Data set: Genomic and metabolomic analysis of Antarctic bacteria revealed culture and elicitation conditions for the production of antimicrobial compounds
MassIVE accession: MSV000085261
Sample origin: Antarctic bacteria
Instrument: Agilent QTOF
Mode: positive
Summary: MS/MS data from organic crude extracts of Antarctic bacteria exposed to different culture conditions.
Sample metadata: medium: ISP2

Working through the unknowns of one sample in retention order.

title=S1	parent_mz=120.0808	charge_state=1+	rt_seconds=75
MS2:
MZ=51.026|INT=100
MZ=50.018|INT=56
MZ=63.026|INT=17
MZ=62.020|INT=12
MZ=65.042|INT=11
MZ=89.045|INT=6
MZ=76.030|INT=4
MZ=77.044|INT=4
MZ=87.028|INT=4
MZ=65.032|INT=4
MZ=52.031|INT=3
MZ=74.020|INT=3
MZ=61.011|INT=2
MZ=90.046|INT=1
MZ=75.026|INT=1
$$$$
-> Composition C8H10N+; not identified further. A better scan would help confirm this. Some main peaks are unassigned, so the spectrum may be mixed.

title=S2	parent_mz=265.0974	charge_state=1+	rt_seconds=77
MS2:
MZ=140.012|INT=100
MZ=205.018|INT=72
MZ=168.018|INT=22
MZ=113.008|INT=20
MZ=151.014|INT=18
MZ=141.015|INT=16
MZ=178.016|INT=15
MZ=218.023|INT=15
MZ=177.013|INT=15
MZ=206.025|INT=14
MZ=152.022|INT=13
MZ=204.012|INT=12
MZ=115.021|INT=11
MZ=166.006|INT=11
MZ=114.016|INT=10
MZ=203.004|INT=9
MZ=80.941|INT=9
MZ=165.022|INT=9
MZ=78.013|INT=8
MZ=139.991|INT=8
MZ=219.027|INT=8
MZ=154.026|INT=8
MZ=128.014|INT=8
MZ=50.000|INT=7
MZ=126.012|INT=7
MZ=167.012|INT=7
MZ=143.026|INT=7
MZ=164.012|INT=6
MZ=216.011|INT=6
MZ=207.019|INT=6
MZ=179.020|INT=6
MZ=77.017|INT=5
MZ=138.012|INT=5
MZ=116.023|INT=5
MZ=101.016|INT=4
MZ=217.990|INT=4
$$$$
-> Ion formula probably C16H13N2O2+. A better scan would help confirm this. Some main peaks are unassigned, so the spectrum may be mixed.

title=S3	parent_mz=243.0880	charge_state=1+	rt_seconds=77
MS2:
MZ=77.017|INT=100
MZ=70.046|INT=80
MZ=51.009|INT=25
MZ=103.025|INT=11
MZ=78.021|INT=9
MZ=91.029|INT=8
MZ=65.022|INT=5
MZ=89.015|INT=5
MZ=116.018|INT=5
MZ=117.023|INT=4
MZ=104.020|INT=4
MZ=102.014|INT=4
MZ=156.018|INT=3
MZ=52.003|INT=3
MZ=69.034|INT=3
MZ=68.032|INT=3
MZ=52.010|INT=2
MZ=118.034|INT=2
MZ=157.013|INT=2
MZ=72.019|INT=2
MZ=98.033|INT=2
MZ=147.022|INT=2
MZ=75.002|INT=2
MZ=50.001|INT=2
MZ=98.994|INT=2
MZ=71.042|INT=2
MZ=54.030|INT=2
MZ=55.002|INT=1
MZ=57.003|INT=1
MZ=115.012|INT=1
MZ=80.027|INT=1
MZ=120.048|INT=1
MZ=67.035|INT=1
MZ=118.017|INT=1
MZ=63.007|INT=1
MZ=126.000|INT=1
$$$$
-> Composition C12H11N4O2+; not identified further. A better scan would help confirm this. Some main peaks are unassigned, so the spectrum may be mixed.

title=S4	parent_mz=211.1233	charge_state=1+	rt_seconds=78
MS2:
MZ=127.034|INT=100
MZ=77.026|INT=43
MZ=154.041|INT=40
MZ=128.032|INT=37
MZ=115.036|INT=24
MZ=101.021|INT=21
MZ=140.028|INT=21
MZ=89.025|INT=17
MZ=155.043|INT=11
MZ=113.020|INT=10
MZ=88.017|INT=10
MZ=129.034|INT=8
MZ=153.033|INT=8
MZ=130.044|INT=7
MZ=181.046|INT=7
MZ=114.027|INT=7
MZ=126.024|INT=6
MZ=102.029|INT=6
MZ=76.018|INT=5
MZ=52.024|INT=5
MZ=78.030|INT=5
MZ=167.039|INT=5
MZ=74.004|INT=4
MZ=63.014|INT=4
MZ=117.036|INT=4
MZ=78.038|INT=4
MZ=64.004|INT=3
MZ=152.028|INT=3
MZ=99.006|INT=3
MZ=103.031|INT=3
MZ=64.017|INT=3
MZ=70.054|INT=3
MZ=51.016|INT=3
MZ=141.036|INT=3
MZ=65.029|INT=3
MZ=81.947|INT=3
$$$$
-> Composition C14H15N2+; not identified further. A better scan would help confirm this. Some main peaks are unassigned, so the spectrum may be mixed.

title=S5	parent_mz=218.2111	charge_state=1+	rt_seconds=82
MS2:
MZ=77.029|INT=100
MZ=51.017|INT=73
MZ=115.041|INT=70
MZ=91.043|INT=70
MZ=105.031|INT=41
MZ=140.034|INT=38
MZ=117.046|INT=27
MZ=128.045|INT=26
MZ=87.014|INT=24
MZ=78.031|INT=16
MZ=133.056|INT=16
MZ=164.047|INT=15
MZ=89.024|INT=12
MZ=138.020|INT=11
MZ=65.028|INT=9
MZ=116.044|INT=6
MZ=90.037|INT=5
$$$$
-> Ion formula probably C12H28NO2+. A better scan would help confirm this. Some main peaks are unassigned, so the spectrum may be mixed.

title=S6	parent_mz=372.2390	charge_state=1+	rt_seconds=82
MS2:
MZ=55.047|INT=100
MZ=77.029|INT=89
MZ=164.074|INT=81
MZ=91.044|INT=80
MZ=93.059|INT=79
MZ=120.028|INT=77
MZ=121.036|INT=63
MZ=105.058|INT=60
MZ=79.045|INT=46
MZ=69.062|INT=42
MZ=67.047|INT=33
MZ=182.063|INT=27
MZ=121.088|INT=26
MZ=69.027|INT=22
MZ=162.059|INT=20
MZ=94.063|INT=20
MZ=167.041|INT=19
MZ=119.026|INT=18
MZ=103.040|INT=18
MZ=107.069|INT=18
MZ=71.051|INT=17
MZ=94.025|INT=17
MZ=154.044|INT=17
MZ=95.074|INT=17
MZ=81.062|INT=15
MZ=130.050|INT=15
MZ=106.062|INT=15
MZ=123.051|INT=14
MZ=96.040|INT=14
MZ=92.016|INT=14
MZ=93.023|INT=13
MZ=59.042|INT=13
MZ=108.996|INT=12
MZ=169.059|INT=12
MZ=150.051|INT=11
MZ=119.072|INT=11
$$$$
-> Low-mass fragments fit 107.069 C4H11O3+.

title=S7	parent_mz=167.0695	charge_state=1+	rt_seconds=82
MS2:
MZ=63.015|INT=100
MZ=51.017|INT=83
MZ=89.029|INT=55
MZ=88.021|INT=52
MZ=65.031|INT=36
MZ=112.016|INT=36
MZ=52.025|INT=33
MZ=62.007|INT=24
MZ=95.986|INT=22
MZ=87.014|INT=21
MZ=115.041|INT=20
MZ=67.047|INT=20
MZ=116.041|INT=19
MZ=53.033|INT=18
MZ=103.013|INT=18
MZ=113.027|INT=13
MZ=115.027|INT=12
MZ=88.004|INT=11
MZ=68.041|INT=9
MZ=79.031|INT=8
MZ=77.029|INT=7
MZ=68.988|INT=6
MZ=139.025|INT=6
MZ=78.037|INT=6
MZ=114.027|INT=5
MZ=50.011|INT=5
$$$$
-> Composition C9H11O3+; not identified further. A better scan would help confirm this. Some main peaks are unassigned, so the spectrum may be mixed.

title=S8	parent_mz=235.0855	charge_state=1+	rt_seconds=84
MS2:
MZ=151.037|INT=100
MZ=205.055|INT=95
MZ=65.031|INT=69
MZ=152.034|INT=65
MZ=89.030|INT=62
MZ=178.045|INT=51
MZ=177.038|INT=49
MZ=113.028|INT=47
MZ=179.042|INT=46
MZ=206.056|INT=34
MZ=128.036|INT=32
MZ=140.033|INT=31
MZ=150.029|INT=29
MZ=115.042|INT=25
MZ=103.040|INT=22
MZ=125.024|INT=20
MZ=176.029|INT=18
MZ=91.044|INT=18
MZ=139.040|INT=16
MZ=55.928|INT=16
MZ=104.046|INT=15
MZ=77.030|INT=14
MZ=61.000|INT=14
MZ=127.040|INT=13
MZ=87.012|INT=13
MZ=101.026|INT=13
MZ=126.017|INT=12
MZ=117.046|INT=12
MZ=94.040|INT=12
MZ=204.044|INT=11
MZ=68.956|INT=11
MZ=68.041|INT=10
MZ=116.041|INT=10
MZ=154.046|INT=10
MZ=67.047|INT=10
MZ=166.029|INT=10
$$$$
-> Ion formula probably C15H11N2O+. A better scan would help confirm this. Some main peaks are unassigned, so the spectrum may be mixed.

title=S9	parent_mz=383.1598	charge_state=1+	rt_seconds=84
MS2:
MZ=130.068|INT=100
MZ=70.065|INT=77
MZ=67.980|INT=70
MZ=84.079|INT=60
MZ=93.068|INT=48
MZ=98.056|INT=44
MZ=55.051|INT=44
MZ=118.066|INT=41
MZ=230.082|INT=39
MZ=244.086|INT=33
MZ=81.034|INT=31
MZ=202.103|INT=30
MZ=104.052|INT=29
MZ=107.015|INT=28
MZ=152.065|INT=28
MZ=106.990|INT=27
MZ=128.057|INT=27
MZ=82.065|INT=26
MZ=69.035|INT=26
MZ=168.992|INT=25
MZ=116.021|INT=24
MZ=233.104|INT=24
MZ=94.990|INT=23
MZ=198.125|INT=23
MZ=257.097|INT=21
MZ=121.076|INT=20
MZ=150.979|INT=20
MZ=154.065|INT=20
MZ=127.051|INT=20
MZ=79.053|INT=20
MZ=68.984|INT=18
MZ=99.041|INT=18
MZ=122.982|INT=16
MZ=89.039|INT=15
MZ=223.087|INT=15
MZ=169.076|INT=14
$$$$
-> Low-mass fragments fit 89.039 C7H5+, 84.079 C5H10N+, 82.065 C5H8N+, 70.065 C4H8N+, 69.035 C4H5O+.

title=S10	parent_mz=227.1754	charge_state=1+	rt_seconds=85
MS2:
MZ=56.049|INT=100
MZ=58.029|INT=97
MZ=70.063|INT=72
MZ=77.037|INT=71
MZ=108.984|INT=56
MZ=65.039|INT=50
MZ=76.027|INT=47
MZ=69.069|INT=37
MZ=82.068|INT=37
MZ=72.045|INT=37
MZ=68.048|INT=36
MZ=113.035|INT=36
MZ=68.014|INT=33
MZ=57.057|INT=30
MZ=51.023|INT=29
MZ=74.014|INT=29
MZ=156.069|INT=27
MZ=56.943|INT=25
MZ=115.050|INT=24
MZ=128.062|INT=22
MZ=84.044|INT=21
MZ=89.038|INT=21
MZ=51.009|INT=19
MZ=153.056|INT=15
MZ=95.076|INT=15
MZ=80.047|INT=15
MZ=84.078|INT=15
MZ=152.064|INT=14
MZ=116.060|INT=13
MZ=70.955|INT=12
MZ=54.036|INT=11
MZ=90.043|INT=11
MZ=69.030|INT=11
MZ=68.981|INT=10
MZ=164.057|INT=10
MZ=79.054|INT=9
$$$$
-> Ion formula probably C12H23N2O2+. A better scan would help confirm this. Estimated probability 0.70.
Ranked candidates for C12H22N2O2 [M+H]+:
1-N,2-N-bis(prop-2-enoxy)cyclohexane-1,2-diamine, C=CCONC1CCCCC1NOCC=C: 0.10
CC(=NOCC(O)CNC(C)(C)C)C1C=C1 (in silico): 0.08
none of these: 0.82
Assigned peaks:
51.023: C4H3+
56.049: C3H6N+
58.029: C2H4NO+
65.039: C5H5+
68.014: C3H2NO+
68.048: C4H6N+
69.069: C5H9+
72.045: C3H6NO+
77.037: C6H5+
79.054: C6H7+
84.044: C4H6NO+
89.038: C7H5+
113.035: C4H5N2O2+
115.050: C4H7N2O2+

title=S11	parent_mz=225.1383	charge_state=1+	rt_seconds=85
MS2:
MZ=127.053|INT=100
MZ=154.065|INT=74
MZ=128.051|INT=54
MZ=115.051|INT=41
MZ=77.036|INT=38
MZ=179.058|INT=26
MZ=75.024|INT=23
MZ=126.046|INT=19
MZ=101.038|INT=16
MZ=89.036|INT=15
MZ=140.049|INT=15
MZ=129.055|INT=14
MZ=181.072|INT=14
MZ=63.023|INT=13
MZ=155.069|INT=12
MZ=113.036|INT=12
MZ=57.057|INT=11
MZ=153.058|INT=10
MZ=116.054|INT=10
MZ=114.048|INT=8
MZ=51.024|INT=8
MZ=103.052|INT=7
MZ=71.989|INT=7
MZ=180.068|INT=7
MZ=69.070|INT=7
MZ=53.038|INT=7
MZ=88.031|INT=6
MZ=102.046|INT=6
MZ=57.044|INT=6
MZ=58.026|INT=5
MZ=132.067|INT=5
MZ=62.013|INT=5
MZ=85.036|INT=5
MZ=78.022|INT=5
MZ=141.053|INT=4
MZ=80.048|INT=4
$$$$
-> C15H17N2+; most likely C15H16N2 as [M+H]+. No structure assigned. A better scan would help confirm this. Estimated probability 0.81.
Ranked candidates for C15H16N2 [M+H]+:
1-butyl-9H-pyrido[3,4-b]indole, CCCCc1nccc2c1[nH]c1ccccc12: 0.16
Marinoquinoline B, CC(C)Cc1nc2ccccc2c2cc[nH]c12: 0.08
1-(2-methylpropyl)-9H-pyrido[3,4-b]indole, CC(C)Cc1nccc2c1[nH]c1ccccc12: 0.04
none of these: 0.72
Assigned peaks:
51.024: C4H3+
53.038: C4H5+
57.044: C2H5N2+
63.023: C5H3+
69.070: C5H9+
80.048: C5H6N+
101.038: C8H5+
127.053: C10H7+
140.049: C10H6N+
154.065: C11H8N+

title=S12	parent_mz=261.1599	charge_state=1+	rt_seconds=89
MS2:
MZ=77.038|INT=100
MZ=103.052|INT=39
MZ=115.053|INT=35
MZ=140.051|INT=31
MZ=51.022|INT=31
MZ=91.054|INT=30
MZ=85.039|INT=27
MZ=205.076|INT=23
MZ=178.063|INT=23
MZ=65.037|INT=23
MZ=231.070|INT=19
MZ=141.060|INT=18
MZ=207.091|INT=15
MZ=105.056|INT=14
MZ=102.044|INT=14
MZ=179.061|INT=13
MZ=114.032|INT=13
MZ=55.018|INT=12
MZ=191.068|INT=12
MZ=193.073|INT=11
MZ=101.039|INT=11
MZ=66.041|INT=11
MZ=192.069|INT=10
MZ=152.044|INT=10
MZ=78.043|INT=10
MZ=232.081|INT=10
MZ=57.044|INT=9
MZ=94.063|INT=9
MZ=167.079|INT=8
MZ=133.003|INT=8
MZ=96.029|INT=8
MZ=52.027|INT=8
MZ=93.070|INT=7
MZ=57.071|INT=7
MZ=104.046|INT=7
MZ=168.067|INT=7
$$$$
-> C15H21N2O2+; most likely C15H20N2O2 as [M+H]+. No structure assigned. A better scan would help confirm this. Estimated probability 0.75.
Assigned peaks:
51.022: C4H3+
55.018: C3H3O+
57.044: C2H5N2+
57.071: C4H9+
77.038: C6H5+
85.039: C3H5N2O+
91.054: C7H7+
93.070: C7H9+
101.039: C8H5+
115.053: C9H7+
167.079: C8H11N2O2+

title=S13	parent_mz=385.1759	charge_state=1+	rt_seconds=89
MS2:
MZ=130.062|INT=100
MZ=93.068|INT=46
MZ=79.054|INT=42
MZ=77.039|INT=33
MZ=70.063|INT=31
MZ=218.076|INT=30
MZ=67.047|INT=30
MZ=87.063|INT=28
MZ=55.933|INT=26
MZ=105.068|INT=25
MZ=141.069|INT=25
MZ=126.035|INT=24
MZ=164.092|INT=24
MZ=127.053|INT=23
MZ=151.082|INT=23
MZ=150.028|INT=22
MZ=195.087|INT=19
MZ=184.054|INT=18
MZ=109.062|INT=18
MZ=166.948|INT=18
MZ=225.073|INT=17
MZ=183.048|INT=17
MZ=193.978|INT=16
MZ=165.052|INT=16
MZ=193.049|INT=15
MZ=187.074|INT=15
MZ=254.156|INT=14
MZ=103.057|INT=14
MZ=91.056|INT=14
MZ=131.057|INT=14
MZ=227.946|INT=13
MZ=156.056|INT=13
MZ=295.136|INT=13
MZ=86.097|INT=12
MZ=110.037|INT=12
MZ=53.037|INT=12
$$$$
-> Low-mass fragments fit 86.097 C5H12N+, 77.039 C6H5+.

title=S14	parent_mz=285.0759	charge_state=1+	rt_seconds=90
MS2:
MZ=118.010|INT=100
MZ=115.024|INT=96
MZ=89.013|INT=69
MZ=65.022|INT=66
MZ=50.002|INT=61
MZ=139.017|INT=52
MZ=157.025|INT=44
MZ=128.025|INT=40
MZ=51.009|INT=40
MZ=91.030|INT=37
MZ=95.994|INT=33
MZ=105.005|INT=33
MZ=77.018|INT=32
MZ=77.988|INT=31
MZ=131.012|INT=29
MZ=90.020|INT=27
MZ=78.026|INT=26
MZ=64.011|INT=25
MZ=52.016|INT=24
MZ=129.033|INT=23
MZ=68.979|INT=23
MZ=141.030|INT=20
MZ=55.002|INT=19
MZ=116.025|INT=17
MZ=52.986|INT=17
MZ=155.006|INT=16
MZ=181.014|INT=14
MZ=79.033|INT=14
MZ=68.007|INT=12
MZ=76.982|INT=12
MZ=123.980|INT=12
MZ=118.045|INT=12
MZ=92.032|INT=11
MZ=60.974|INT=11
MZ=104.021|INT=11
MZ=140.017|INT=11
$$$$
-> Composition C16H13O5+; not identified further. A better scan would help confirm this. Some main peaks are unassigned, so the spectrum may be mixed.

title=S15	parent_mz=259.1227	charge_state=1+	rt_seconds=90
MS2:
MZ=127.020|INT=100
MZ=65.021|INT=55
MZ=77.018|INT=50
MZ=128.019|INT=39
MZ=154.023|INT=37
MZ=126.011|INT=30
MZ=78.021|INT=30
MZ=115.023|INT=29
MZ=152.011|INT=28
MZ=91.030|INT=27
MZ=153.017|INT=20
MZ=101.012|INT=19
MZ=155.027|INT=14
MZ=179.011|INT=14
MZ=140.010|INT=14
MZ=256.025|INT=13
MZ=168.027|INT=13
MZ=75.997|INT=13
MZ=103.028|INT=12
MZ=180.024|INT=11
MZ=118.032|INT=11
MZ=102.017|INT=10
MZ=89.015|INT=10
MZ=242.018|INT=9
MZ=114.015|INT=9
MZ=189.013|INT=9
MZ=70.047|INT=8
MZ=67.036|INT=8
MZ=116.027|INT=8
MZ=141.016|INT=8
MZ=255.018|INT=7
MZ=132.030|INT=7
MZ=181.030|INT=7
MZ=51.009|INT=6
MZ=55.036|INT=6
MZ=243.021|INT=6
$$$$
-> Composition C18H15N2+; not identified further. A better scan would help confirm this. Some main peaks are unassigned, so the spectrum may be mixed.

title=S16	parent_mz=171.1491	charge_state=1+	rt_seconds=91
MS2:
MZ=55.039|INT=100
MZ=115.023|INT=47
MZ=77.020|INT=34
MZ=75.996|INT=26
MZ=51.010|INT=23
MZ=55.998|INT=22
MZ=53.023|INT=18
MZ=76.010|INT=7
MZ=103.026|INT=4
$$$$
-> Composition C9H19N2O+; not identified further. A better scan would help confirm this. Some main peaks are unassigned, so the spectrum may be mixed.
